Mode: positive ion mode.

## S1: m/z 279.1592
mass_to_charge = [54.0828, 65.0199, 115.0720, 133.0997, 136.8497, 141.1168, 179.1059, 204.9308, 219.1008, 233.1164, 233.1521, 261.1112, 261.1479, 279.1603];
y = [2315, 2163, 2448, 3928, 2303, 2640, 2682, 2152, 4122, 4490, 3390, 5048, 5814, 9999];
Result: Ion formula probably C16H23O4+. Observed at 15.6 min.

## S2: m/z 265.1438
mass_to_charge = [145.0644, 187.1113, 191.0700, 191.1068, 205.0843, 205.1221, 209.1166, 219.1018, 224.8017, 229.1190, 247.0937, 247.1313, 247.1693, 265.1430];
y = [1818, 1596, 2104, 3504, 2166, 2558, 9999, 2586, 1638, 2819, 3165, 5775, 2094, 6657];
label = ["C10H9O+", "C13H15O+ (C2H6O3 lost)", "C11H11O3+ (C4H10O lost)", "C12H15O2+ (C3H6O2 lost)", "C12H13O3+ (C3H8O lost)", "C13H17O2+ (C2H4O2 lost)", "C12H17O3+ (C3H4O lost)", "", "", "", "", "C15H19O3+ (H2O lost)", "", "C15H21O4+ (precursor)"]
Result: Ion formula probably C15H21O4+. Estimated probability 0.65. Observed at 15.6 min.

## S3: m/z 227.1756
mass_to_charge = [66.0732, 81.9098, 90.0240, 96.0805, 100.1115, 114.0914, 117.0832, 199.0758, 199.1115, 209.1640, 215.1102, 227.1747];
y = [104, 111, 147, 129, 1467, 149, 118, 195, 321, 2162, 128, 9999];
label = ["", "", "", "C6H10N+", "C6H14N+", "C6H12NO+", "", "", "", "C12H21N2O+ (H2O lost)", "", "C12H23N2O2+ (precursor)"]
Result: C12H23N2O2+; most likely C12H22N2O2 as [M+H]+. No structure assigned. Estimated probability 0.90. Observed at 15.6 min.
Candidates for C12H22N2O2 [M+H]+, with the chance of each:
- 1,8-diazacyclotetradeca-7,14-diene-7,14-diol, OC1=NCCCCCC(O)=NCCCCC1: 0.42
- 1,8-diazacyclotetradecane-2,7-dione, O=C1CCCCC(=O)NCCCCCCN1: 0.11
- 6-(3,4,5,6-tetrahydro-2H-azepin-7-ylamino)hexanoic acid, O=C(O)CCCCCNC1=NCCCCC1: 0.06
- none of these: 0.41

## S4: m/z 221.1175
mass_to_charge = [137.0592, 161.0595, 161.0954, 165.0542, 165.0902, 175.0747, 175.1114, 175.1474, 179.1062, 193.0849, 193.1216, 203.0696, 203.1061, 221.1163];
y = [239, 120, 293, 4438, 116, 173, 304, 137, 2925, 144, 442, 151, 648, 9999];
label = ["C8H9O2+ (C5H8O lost)", "", "C11H13O+ (C2H4O2 lost)", "C9H9O3+ (C4H8 lost)", "", "", "C12H15O+ (CH2O2 lost)", "", "C11H15O2+ (C2H2O lost)", "", "C12H17O2+ (CO lost)", "", "C13H15O2+ (H2O lost)", "C13H17O3+ (precursor)"]
Result: C13H17O3+; most likely C13H16O3 as [M+H]+. No structure assigned. Estimated probability 0.80. Observed at 15.7 min.

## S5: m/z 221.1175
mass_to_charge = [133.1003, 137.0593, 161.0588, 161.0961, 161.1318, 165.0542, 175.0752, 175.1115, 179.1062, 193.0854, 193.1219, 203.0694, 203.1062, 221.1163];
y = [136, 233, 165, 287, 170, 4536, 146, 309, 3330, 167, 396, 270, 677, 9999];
label = ["", "C8H9O2+ (C5H8O lost)", "", "C11H13O+ (C2H4O2 lost)", "", "C9H9O3+ (C4H8 lost)", "", "C12H15O+ (CH2O2 lost)", "C11H15O2+ (C2H2O lost)", "", "C12H17O2+ (CO lost)", "", "C13H15O2+ (H2O lost)", "C13H17O3+ (precursor)"]
Result: C13H17O3+; most likely C13H16O3 as [M+H]+. No structure assigned. Estimated probability 0.80. Observed at 15.7 min.

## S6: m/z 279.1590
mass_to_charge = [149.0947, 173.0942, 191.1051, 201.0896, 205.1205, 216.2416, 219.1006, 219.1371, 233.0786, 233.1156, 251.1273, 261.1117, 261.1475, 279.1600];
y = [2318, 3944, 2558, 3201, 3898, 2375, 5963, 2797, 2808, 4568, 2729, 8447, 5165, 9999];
label = ["C10H13O+", "", "C12H15O2+ (C4H8O2 lost)", "C13H13O2+ (C3H10O2 lost)", "C13H17O2+ (C3H6O2 lost)", "", "C13H15O3+ (C3H8O lost)", "C14H19O2+ (C2H4O2 lost)", "", "C14H17O3+ (C2H6O lost)", "C14H19O4+ (C2H4 lost)", "", "C16H21O3+ (H2O lost)", "C16H23O4+ (precursor)"]
Result: The ion is C16H23O4+. Estimated probability 0.95. Observed at 15.8 min.

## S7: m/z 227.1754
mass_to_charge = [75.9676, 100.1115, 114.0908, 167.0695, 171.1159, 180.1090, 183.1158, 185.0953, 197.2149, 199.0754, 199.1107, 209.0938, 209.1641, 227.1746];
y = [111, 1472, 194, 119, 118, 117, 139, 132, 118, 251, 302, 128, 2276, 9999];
label = ["", "C6H14N+", "C6H12NO+", "", "", "", "", "", "", "", "", "", "C12H21N2O+ (H2O lost)", "C12H23N2O2+ (precursor)"]
Result: The ion is C12H23N2O2+. This scan alone may not settle the call. Estimated probability 0.96. Observed at 15.9 min.

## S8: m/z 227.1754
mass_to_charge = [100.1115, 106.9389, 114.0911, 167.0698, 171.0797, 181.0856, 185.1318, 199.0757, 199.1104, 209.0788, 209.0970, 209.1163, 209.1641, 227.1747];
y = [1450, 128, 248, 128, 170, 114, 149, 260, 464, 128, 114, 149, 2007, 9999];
label = ["C6H14N+", "", "C6H12NO+", "", "", "", "", "", "", "", "", "", "C12H21N2O+ (H2O lost)", "C12H23N2O2+ (precursor)"]
Result: The ion is C12H23N2O2+. This scan alone may not settle the call. Estimated probability 0.96. Observed at 15.9 min.

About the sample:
Source given for the study: environmental samples
Instrument: LTQ Orbitrap Elite
Preparation in this study: Water extracted by PPL solid-phase extraction; aerosol collected on quartz fiber filters and extracted; LC-MS/MS in positive mode on LTQ Orbitrap Elite.
Method: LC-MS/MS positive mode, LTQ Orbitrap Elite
Setting: surf zone
Material: seawater or river water
Latitude and longitude as deposited: 32.63 N, 117.14 W
Extract: PPL solid-phase extraction
Data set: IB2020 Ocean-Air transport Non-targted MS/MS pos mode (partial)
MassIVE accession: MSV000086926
